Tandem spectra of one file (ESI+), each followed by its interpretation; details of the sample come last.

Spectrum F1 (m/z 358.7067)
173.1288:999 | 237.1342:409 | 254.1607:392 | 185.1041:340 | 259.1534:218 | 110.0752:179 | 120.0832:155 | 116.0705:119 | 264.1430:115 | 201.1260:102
Small ions: 116.0705 C5H10NO2+. No confident formula. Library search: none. Eluted at 3.6 min.

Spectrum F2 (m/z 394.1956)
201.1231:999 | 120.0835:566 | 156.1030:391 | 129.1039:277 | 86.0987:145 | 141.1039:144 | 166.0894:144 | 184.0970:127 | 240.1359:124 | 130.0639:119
C19H28N3O6+; most likely C19H27N3O6 as [M+H]+. No structure assigned. Eluted at 3.6 min.

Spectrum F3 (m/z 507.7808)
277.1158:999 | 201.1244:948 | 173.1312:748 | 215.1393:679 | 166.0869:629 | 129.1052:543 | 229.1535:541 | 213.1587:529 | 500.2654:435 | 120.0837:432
Small ions: 166.0869 C9H12NO2+. No confident formula. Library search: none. Eluted at 3.6 min.

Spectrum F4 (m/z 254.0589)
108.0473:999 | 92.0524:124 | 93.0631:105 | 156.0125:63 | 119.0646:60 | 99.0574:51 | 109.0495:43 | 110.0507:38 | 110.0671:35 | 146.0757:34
Ion formula C10H12N3O3S+; adduct and structure open. This scan alone may not settle the call. Eluted at 3.6 min.

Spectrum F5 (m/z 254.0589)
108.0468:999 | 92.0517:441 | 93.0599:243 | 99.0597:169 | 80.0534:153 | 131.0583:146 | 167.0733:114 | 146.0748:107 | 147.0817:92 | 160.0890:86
Ion formula C10H12N3O3S+; adduct and structure open. This scan alone may not settle the call. Eluted at 3.5 min.

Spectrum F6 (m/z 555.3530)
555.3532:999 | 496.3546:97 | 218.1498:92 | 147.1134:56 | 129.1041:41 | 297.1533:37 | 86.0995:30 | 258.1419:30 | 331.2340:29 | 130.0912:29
No confident formula. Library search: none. Eluted at 3.5 min.

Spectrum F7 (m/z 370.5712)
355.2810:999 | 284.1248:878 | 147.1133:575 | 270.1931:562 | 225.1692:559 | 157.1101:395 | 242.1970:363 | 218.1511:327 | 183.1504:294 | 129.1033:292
No confident formula. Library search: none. Eluted at 3.5 min.

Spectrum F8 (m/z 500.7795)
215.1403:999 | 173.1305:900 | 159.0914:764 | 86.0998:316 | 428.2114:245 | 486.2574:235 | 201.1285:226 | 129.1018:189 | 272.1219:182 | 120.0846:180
Small ions: 159.0914 C10H11N2+. Possible markers: 159.0914 (tryptophan immonium). No confident formula. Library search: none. Eluted at 3.5 min.

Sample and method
Organism or sample type: Homo sapiens
Acquired on: maXis
This injection: material: sputum; extract: ethyl acetate and methanol; method: Bruker maXis Impact II, C18 reversed-phase LC-MS/MS; clinical group: cystic fibrosis
Project: Longitudinal CF Sputum Samples
Tags: Cystic Fibrosis
MassIVE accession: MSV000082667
